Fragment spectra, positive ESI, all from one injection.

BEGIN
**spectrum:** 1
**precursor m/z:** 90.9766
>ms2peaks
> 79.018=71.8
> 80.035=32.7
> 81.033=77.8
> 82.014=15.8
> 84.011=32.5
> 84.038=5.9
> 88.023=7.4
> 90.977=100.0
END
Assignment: Unassigned. Retention 0.3 min.

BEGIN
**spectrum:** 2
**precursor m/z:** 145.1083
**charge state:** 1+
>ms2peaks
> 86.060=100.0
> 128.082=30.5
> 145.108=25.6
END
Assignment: [M+H]+ of C5H12N4O, probably 4-guanidinobutanamide, NC(=O)CCCN=C(N)N. Retention 0.3 min.
Assigned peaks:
- 145.108 = C5H13N4O+ precursor
- 128.082 = C5H10N3O+ (NH3 lost)
- 86.060 = C4H8NO+ (CH5N3 lost)
Possible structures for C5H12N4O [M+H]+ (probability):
- 4-guanidinobutanamide, NC(=O)CCCN=C(N)N 86%
- 4-(hydrazinylmethylideneamino)butanamide, NN=CNCCCC(N)=O 4%
- not listed 10%

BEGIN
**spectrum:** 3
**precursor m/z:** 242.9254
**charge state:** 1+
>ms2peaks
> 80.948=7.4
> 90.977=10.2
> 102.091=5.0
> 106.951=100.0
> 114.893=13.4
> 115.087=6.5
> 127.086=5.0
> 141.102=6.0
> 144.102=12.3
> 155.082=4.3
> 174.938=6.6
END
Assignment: Likely salt cluster ion: C3HO4F3Na2K+. Retention 0.3 min.

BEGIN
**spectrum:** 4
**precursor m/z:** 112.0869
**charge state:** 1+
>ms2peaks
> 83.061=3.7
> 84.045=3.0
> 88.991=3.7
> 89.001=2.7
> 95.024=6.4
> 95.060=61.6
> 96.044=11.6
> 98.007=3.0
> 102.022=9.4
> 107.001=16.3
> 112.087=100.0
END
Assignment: [M+H]+ of C5H9N3, probably Histamine, NCCc1c[nH]cn1. Retention 0.3 min.
Assigned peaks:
- 112.087 = C5H10N3+ precursor
- 95.060 = C5H7N2+ (NH3 lost)
- 83.061 = C4H7N2+ (CH3N lost)
Possible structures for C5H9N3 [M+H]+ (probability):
- Histamine, NCCc1c[nH]cn1 80%
- not listed 20%

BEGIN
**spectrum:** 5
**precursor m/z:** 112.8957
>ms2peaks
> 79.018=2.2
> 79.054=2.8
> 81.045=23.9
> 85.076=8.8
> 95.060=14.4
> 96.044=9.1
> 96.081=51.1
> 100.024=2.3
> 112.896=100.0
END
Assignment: No annotation. Retention 0.3 min.

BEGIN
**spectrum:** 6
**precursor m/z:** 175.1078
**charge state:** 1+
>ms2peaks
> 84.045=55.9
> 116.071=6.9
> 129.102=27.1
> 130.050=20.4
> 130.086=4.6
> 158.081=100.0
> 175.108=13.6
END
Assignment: [M+H]+ of C7H14N2O3, probably Theanine, CCNC(=O)CCC(N)C(=O)O. Likely class: Carboxylic acids and derivatives. Retention 0.3 min.
Assigned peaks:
- 175.108 = C7H15N2O3+ precursor
- 158.081 = C7H12NO3+ (NH3 lost)
- 130.086 = C6H12NO2+ (CH3NO lost)
- 130.050 = C5H8NO3+ (C2H7N lost)
- 129.102 = C6H13N2O+ (CH2O2 lost)
- 116.071 = C5H10NO2+ (C2H5NO lost)
- 84.045 = C4H6NO+ (C3H9NO2 lost)
Possible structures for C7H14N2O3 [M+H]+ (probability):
- Theanine, CCNC(=O)CCC(N)C(=O)O 88%
- not listed 12%

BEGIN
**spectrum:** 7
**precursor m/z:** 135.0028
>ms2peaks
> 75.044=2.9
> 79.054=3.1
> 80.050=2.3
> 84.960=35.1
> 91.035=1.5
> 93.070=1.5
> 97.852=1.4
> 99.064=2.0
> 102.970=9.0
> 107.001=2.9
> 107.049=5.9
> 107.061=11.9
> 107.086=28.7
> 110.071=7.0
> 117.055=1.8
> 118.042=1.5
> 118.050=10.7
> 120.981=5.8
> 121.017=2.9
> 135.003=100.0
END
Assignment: No confident match or formula. Retention 0.4 min.

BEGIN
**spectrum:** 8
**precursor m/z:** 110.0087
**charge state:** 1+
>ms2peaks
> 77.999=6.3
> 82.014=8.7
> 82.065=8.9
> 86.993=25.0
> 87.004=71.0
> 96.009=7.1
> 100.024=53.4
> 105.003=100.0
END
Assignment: Likely magnesium adduct ion: MgC3H4NO2+. Retention 0.4 min.

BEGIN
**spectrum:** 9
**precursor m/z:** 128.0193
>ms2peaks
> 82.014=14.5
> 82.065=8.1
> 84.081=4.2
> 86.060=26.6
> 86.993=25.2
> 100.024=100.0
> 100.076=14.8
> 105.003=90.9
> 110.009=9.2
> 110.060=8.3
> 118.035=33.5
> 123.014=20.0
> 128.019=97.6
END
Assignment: Likely magnesium adduct ion: MgC3H6NO3+. Retention 0.4 min.

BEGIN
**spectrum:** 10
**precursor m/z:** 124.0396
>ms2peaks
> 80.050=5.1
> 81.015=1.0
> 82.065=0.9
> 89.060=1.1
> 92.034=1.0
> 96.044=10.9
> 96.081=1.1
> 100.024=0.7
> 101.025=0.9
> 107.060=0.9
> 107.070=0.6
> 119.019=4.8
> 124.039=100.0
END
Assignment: [M+H]+ of C6H5NO2; best candidate, uncertain: nicotinic acid, O=C(O)c1cccnc1. Retention 0.4 min.
Assigned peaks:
- 124.039 = C6H6NO2+ precursor
- 96.044 = C5H6NO+ (CO lost)
- 80.050 = C5H6N+ (CO2 lost)
Possible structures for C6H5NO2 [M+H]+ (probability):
- nicotinic acid, O=C(O)c1cccnc1 64%
- Isonicotinic acid, O=C(O)c1ccncc1 5%
- not listed 31%

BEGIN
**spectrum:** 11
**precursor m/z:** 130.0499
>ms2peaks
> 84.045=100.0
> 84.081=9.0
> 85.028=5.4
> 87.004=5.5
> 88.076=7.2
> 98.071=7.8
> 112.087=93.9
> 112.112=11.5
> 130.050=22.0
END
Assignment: The ion is C5H8NO3+. Retention 0.4 min.

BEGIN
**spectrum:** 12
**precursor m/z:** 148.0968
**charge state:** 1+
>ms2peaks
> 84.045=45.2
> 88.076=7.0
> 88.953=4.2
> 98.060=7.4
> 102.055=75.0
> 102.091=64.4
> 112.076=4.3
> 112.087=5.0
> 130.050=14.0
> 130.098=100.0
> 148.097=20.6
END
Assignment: The ion is C6H14NO3+. Retention 0.4 min.
Assigned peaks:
- 148.097 = C6H14NO3+ precursor
- 112.076 = C6H10NO+ (2 H2O lost)
- 102.091 = C5H12NO+ (CH2O2 lost)
- 102.055 = C4H8NO2+ (C2H6O lost)
- 98.060 = C5H8NO+ (CH6O2 lost)
- 88.076 = C4H10NO+ (C2H4O2 lost)
- 84.045 = C4H6NO+ (C2H8O2 lost)

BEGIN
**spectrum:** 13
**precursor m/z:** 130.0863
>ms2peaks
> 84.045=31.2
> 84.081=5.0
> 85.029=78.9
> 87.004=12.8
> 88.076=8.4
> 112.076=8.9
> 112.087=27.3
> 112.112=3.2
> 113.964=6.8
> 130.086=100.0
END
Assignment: Ion C6H12NO2+, likely [M+H]+ of C6H11NO2; structure open. Retention 0.4 min.
Assigned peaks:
- 130.086 = C6H12NO2+ precursor
- 112.076 = C6H10NO+ (H2O lost)
- 88.076 = C4H10NO+ (C2H2O lost)
- 85.029 = C4H5O2+ (C2H7N lost)
- 84.081 = C5H10N+ (CH2O2 lost)
- 84.045 = C4H6NO+ (C2H6O lost)
Possible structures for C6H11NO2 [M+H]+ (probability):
- N-ethyl-3-oxobutanamide, CCNC(=O)CC(C)=O 5%
- N,N-Dimethylacetoacetamide, CC(=O)CC(=O)N(C)C 5%
- not listed 90%

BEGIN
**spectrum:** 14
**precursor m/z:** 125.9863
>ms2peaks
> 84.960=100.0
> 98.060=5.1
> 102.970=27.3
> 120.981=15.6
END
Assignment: Likely calcium adduct ion: CaC3H4NO2+. Retention 0.4 min.

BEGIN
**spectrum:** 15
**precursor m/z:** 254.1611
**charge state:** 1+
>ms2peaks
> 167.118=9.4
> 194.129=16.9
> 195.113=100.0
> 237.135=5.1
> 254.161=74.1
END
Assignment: [M+H]+ of C11H19N5O2; a weak lead is Verpacamide A, NC(N)=NCCCC1NC(=O)C2CCCN2C1=O or something close to it. Likely class: Carboxylic acids and derivatives. Retention 0.5 min.
Assigned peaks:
- 254.161 = C11H20N5O2+ precursor
- 237.135 = C11H17N4O2+ (NH3 lost)
- 195.113 = C10H15N2O2+ (CH5N3 lost)
- 194.129 = C10H16N3O+ (CH4N2O lost)
- 167.118 = C9H15N2O+ (C2H5N3O lost)
Possible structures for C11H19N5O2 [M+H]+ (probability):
- Verpacamide A, NC(N)=NCCCC1NC(=O)C2CCCN2C1=O 60%
- not listed 40%

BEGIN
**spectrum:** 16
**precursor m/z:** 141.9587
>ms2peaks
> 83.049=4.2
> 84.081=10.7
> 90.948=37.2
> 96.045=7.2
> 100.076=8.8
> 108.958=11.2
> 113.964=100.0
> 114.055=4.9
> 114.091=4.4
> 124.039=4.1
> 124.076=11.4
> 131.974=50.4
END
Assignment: Likely iron adduct ion: FeC3H4NO2+. Retention 0.5 min.

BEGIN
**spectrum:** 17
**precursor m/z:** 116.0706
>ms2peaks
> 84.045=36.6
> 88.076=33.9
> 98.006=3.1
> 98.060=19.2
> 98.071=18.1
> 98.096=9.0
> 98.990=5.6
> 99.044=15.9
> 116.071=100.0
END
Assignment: Ion C5H10NO2+, likely [M+H]+ of C5H9NO2; structure open. Retention 0.5 min.
Assigned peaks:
- 116.071 = C5H10NO2+ precursor
- 99.044 = C5H7O2+ (NH3 lost)
- 98.060 = C5H8NO+ (H2O lost)
- 88.076 = C4H10NO+ (CO lost)
- 84.045 = C4H6NO+ (CH4O lost)

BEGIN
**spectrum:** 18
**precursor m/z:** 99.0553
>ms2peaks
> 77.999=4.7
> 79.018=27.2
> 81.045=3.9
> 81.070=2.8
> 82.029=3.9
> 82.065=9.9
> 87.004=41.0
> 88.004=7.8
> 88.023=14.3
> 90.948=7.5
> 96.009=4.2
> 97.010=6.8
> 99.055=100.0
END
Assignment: The ion is C4H7N2O+. A better scan would help confirm this. Retention 0.5 min.

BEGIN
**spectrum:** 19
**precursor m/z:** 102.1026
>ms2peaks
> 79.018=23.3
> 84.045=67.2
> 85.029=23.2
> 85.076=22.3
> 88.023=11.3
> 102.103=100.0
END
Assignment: Ion C4H12N3+, likely [M+H]+ of C4H11N3; structure open. Retention 0.5 min.

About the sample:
Species: Homo sapiens
Instrument: Q Exactive
Extract: methanol-water (1:1)
Method: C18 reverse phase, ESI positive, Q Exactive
Clinical group: no disease reported
Material: tooth powder
Data set: phase2 1000 teeth
Keywords: Teeth, Stains
